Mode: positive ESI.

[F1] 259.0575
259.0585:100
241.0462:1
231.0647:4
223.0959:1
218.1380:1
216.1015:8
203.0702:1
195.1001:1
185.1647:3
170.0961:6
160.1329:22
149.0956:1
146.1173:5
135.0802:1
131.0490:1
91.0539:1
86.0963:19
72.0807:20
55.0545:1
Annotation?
By mass alone: 135.0802 C9H11O+, 72.0807 C4H10N+, 55.0545 C4H7+. tR 209 s.

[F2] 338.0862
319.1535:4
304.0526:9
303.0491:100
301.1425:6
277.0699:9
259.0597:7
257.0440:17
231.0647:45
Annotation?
Tentatively alternarian acid, COc1cc(O)c(C(=O)O)c(-c2c(C)cc(C(=O)O)oc2=O)c1 or a related isomer (C15H12O8, [M+NH4]+). (p = 0.62). tR 212 s.
Chance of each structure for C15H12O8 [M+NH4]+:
  alternarian acid, COc1cc(O)c(C(=O)O)c(-c2c(C)cc(C(=O)O)oc2=O)c1, p=41%
  COc1cc(O)cc(-c2c(C)cc(C(=O)O)oc2=O)c1C(=O)O, p=6%
  COc1cc(O)c2c(=O)oc(C(=O)O)c(C(C)=CC(=O)O)c2c1, p=5%
  COc1cc(O)c(C(=O)O)c(-c2c(C)cc(=O)oc2C(=O)O)c1, p=3%
  not listed, p=45%
Fragment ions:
  231.0647 = C13H11O4+
  257.0440 = C14H9O5+ (loss of CH7NO3)
  259.0597 = C14H11O5+ (loss of CH5NO3)
  277.0699 = C14H13O6+ (loss of CH3NO2)
  303.0491 = C15H11O7+ (loss of H2O + NH3)

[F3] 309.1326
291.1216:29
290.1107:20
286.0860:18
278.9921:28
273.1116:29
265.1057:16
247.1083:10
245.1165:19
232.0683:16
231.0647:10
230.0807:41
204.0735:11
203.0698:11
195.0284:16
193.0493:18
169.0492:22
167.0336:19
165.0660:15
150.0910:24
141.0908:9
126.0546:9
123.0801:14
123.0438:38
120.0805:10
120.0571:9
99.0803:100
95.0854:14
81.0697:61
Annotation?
Mass differences fit H2O to 291.1216, 2 H2O to 273.1116, CH2O2 + H2O to 245.1165. By mass alone: 169.0492 C8H9O4+, 150.0910 C9H12NO+, 141.0908 C8H13O2+, 126.0546 C6H8NO2+, 123.0801 C8H11O+, 123.0438 C7H7O2+, 120.0805 C8H10N+, 99.0803 C6H11O+, 95.0854 C7H11+, 81.0697 C6H9+. tR 213 s.

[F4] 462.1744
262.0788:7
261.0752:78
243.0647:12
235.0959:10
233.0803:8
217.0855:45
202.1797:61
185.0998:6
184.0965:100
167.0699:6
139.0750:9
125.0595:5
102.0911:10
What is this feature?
Ion C23H28NO9+, likely [M+H]+ of C23H27NO9; structure open. (p = 0.81). tR 211 s.
Fragment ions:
  102.0911 = C5H12NO+
  125.0595 = C7H9O2+
  139.0750 = C8H11O2+
  167.0699 = C9H11O3+
  184.0965 = C9H14NO3+
  217.0855 = C13H13O3+
  233.0803 = C13H13O4+
  235.0959 = C13H15O4+
  243.0647 = C14H11O4+
  261.0752 = C14H13O5+

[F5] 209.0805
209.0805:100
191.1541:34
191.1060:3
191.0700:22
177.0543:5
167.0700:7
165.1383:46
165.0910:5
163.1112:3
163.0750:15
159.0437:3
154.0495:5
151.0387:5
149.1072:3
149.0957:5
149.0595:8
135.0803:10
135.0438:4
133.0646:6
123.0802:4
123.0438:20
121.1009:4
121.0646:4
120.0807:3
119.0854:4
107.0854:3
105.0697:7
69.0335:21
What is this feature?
Composition C11H13O4+; not identified further. (p = 0.99). tR 212 s.
Fragment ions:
  69.0335 = C4H5O+
  105.0697 = C8H9+
  107.0854 = C8H11+
  119.0854 = C9H11+ (loss of C2H2O4)
  121.0646 = C8H9O+ (loss of C3H4O3)
  121.1009 = C9H13+ (loss of C2O4)
  123.0438 = C7H7O2+ (loss of C4H6O2)
  123.0802 = C8H11O+ (loss of C3H2O3)
  133.0646 = C9H9O+ (loss of C2H4O3)
  135.0438 = C8H7O2+ (loss of C3H6O2)
  135.0803 = C9H11O+ (loss of C2H2O3)
  149.0595 = C9H9O2+ (loss of C2H4O2)
  151.0387 = C8H7O3+ (loss of C3H6O)
  159.0437 = C10H7O2+ (loss of CH6O2)
  163.0750 = C10H11O2+ (loss of CH2O2)
  165.0910 = C10H13O2+ (loss of CO2)
  167.0700 = C9H11O3+ (loss of C2H2O)
  177.0543 = C10H9O3+ (loss of CH4O)
  191.0700 = C11H11O3+ (loss of H2O)
  209.0805 = precursor

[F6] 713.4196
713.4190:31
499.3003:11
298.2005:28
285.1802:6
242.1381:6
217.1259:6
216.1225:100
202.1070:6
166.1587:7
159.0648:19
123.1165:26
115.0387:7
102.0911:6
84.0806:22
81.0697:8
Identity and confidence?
Ion formula probably C36H61N2O12+. (p = 0.67). tR 210 s.
Fragment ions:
  81.0697 = C6H9+
  84.0806 = C5H10N+
  102.0911 = C5H12NO+
  115.0387 = C5H7O3+
  123.1165 = C9H15+
  159.0648 = C7H11O4+
  166.1587 = C11H20N+
  202.1070 = C9H16NO4+
  216.1225 = C10H18NO4+
  242.1381 = C12H20NO4+
  285.1802 = C14H25N2O4+
  298.2005 = C16H28NO4+
  499.3003 = C25H43N2O8+
  713.4190 = precursor

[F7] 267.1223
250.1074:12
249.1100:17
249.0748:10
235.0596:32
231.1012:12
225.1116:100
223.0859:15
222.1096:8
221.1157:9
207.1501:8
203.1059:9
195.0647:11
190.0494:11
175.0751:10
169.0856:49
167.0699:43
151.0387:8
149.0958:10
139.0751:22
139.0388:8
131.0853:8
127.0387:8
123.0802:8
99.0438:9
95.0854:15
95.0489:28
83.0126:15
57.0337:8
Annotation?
Mass differences fit 2 H2O to 231.1012, C2H2O to 225.1116. Tentative formulas, best first: C14H19O5+ (score 0.89, explains 70%). Under C14H19O5+: assigned ions: 231.1012 C14H15O3+, 225.1116 C12H17O4+, 203.1059 C13H15O2+, 195.0647 C10H11O4+, 175.0751 C11H11O2+, 169.0856 C9H13O3+, 167.0699 C9H11O3+, 151.0387 C8H7O3+, 149.0958 C10H13O+, 139.0751 C8H11O2+, 139.0388 C7H7O3+, 131.0853 C10H11+, 127.0387 C6H7O3+, 123.0802 C8H11O+, 99.0438 C5H7O2+, 95.0854 C7H11+, 95.0489 C6H7O+, 83.0126 C4H3O2+, 57.0337 C3H5O+. tR 209 s.

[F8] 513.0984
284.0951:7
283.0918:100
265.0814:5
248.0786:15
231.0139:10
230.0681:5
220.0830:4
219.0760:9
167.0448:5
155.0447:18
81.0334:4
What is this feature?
Ion C21H25N2O9S2+, likely [M+H]+ of C21H24N2O9S2; structure open. (p = 0.81). tR 209 s.
Chance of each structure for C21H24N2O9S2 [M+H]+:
  Pretrichodermamide F, COc1ccc(C2SSC34CC5(O)C(O)C=CC(O)C5ON3C(=O)C2N(C)C4=O)c(O)c1OC, p=21%
  not listed, p=79%
Fragment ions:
  81.0334 = C5H5O+
  155.0447 = C6H7N2O3+
  167.0448 = C7H7N2O3+
  219.0760 = C11H11N2O3+
  248.0786 = C12H12N2O4+•

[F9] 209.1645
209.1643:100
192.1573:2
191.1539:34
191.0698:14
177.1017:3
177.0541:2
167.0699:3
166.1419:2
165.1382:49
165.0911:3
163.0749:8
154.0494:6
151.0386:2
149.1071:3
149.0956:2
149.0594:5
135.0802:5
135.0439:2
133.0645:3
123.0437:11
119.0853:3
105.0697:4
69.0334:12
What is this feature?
Ion formula probably C12H21N2O+. (p = 0.81). tR 211 s.
Fragment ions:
  69.0334 = C4H5O+
  105.0697 = C8H9+
  119.0853 = C9H11+ (loss of C3H10N2O)
  135.0802 = C9H11O+ (loss of C3H10N2)
  149.0956 = C10H13O+ (loss of C2H8N2)
  149.1071 = C9H13N2+ (loss of C3H8O)
  165.1382 = C10H17N2+ (loss of C2H4O)
  191.1539 = C12H19N2+ (loss of H2O)
  209.1643 = precursor

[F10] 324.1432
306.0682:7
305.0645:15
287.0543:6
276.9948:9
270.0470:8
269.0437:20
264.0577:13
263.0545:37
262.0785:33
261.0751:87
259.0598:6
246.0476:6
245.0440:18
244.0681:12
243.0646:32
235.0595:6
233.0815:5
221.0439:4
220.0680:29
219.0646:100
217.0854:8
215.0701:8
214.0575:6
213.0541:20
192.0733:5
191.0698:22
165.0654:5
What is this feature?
Ion formula probably C16H22NO6+. (p = 0.68). tR 212 s.
Fragment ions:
  191.0698 = C11H11O3+
  213.0541 = C13H9O3+
  215.0701 = C13H11O3+
  217.0854 = C13H13O3+
  219.0646 = C12H11O4+
  221.0439 = C11H9O5+
  235.0595 = C12H11O5+ (loss of C4H11NO)
  243.0646 = C14H11O4+ (loss of C2H11NO2)
  261.0751 = C14H13O5+ (loss of C2H9NO)

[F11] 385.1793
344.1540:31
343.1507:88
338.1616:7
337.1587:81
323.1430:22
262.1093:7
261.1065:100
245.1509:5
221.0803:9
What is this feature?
Ion formula probably C13H26N6NaO6+. This scan alone may not settle the call. (p = 0.72). tR 207 s.
Chance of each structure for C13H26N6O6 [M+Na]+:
  COCN(CO)c1nc(N(CO)COC)nc(N(COC)COC)n1, p=33%
  COCN(COC)c1nc(N(CO)CO)nc(N(COC)COC)n1, p=6%
  not listed, p=61%
Fragment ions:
  245.1509 = C12H17N6+
  323.1430 = C11H20N6NaO4+ (loss of C2H6O2)
  337.1587 = C12H22N6NaO4+ (loss of CH4O2)

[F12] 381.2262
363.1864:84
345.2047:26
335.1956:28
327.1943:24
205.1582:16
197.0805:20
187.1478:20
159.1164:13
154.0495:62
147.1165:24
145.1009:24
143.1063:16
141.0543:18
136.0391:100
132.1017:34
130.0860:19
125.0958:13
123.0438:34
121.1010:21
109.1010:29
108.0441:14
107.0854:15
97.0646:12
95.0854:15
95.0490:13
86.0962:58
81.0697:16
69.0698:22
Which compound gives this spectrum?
Mass differences fit 2 H2O to 345.2047, 3 H2O to 327.1943. By mass alone: 159.1164 C12H15+, 154.0495 C7H8NO3+, 147.1165 C11H15+, 145.1009 C11H13+, 143.1063 C8H15O2+, 141.0543 C7H9O3+, 132.1017 C6H14NO2+, 130.0860 C6H12NO2+, 125.0958 C8H13O+, 123.0438 C7H7O2+, 121.1010 C9H13+, 109.1010 C8H13+, 108.0441 C6H6NO+, 107.0854 C8H11+, 97.0646 C6H9O+, 95.0854 C7H11+, 95.0490 C6H7O+, 86.0962 C5H12N+, 81.0697 C6H9+, 69.0698 C5H9+. Commonly read as 86.0962 (leucine or isoleucine immonium), though other structures fit. tR 208 s.

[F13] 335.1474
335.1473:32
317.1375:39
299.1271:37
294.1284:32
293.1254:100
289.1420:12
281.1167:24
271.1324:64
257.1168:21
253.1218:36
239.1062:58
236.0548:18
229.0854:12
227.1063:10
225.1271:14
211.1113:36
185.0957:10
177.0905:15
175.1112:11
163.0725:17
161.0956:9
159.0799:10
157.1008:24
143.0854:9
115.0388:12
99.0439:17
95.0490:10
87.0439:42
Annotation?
Composition C18H23O6+; not identified further. (p = 0.99). tR 214 s.
Fragment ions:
  87.0439 = C4H7O2+
  95.0490 = C6H7O+
  99.0439 = C5H7O2+
  115.0388 = C5H7O3+
  143.0854 = C11H11+
  157.1008 = C12H13+
  159.0799 = C11H11O+
  161.0956 = C11H13O+
  175.1112 = C12H15O+
  177.0905 = C11H13O2+
  185.0957 = C13H13O+
  211.1113 = C15H15O+
  225.1271 = C16H17O+
  227.1063 = C15H15O2+
  229.0854 = C14H13O3+
  239.1062 = C16H15O2+ (loss of C2H8O4)
  253.1218 = C17H17O2+ (loss of CH6O4)
  257.1168 = C16H17O3+ (loss of C2H6O3)
  271.1324 = C17H19O3+ (loss of CH2O2 + H2O)
  281.1167 = C18H17O3+ (loss of 3 H2O)
  289.1420 = C17H21O4+ (loss of CH2O2)
  299.1271 = C18H19O4+ (loss of 2 H2O)
  317.1375 = C18H21O5+ (loss of H2O)
  335.1473 = precursor

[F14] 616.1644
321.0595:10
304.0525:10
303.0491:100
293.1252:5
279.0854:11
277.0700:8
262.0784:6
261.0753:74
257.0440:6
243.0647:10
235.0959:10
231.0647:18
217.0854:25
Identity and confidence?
Ion C29H30NO14+, likely [M+NH4]+ of C29H26O14; structure open. This scan alone may not settle the call. (p = 0.79). tR 211 s.
Fragment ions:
  217.0854 = C13H13O3+
  231.0647 = C13H11O4+
  235.0959 = C13H15O4+
  243.0647 = C14H11O4+
  257.0440 = C14H9O5+
  261.0753 = C14H13O5+
  277.0700 = C14H13O6+
  279.0854 = C14H15O6+
  303.0491 = C15H11O7+
  321.0595 = C15H13O8+

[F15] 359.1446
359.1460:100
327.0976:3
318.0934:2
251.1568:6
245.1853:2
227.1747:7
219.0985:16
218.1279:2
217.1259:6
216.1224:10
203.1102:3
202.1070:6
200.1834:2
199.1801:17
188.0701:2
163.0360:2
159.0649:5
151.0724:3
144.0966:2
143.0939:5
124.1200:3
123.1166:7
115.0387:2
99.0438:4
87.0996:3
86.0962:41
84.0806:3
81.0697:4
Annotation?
By mass alone: 159.0649 C7H11O4+, 123.1166 C9H15+, 115.0387 C5H7O3+, 99.0438 C5H7O2+, 86.0962 C5H12N+, 84.0806 C5H10N+, 81.0697 C6H9+. Commonly read as 86.0962 (leucine or isoleucine immonium), though other structures fit. Tentative formulas, best first: C16H27N2O3S2+ (score 0.21, explains 68%). tR 209 s.

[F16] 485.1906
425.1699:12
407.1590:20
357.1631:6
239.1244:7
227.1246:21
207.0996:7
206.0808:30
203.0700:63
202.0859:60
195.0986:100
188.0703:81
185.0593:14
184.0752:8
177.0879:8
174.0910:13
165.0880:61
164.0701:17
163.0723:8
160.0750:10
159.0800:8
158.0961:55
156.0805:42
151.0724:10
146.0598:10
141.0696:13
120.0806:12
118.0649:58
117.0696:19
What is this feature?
Ion formula probably C25H29N2O8+. (p = 0.51). tR 208 s.
Chance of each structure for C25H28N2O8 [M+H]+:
  CC(=O)OC(c1ccccc1)C(NC(=O)C1(N)CCC(O)(c2ccccc2)C1OC(C)=O)C(=O)O, p=17%
  not listed, p=83%
Fragment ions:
  117.0696 = C9H9+
  118.0649 = C8H8N+
  120.0806 = C8H10N+
  141.0696 = C11H9+
  146.0598 = C9H8NO+
  156.0805 = C11H10N+
  158.0961 = C11H12N+
  159.0800 = C11H11O+
  160.0750 = C10H10NO+
  164.0701 = C9H10NO2+
  174.0910 = C11H12NO+
  184.0752 = C12H10NO+
  185.0593 = C12H9O2+
  188.0703 = C11H10NO2+
  202.0859 = C12H12NO2+
  203.0700 = C12H11O3+
  206.0808 = C11H12NO3+
  407.1590 = C23H23N2O5+ (loss of C2H6O3)
  425.1699 = C23H25N2O6+ (loss of C2H4O2)

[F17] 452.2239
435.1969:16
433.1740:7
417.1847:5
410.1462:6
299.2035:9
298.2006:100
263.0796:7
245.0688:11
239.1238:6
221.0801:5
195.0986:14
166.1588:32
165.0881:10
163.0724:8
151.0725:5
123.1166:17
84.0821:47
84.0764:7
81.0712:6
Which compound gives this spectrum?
Ion C21H35NNaO8+, likely [M+Na]+ of C21H35NO8; structure open. This scan alone may not settle the call. (p = 0.72). tR 207 s.
Chance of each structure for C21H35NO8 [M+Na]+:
  COC(=O)CCC(=O)OCCN1C(C)(C)CC(OC(=O)CCC(=O)OC)CC1(C)C, p=37%
  not listed, p=63%
Fragment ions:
  123.1166 = C9H15+
  151.0725 = C7H12NaO2+
  163.0724 = C8H12NaO2+
  165.0881 = C8H14NaO2+
  166.1588 = C11H20N+
  195.0986 = C9H16NaO3+
  221.0801 = C12H13O4+
  298.2006 = C16H28NO4+
  435.1969 = C21H32NaO8+ (loss of NH3)

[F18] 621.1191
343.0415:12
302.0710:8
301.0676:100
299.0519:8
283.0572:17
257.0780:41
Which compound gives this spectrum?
Ion formula probably C29H26NaO14+. This ion alone may not settle the call. (p = 0.78). tR 212 s.
Fragment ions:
  257.0780 = C13H14NaO4+
  283.0572 = C14H12NaO5+
  299.0519 = C14H12NaO6+
  301.0676 = C14H14NaO6+
  343.0415 = C15H12NaO8+

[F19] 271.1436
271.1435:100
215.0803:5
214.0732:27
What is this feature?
Likely Quinolactacin A, CCC(C)C1N=C(O)c2c1n(C)c1ccccc1c2=O (C16H18N2O2, [M+H]+). Likely class: Quinolines and derivatives. (p = 0.89). tR 211 s.
Chance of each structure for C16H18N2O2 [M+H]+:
  Quinolactacin A, CCC(C)C1N=C(O)c2c1n(C)c1ccccc1c2=O, p=89%
  Quinolactacin E, CC(C)CC1NC(=O)c2c1n(C)c1ccccc1c2=O, p=3%
  not listed, p=8%
Fragment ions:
  214.0732 = C12H10N2O2+•
  215.0803 = C12H11N2O2+ from *C1N=C(O)c2c1n(C)c1ccccc1c2=O
  271.1435 = precursor

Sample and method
Instrument: Q Exactive
This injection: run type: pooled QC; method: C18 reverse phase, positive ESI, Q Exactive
Title: Chemical and Genetic Fungal Diversity
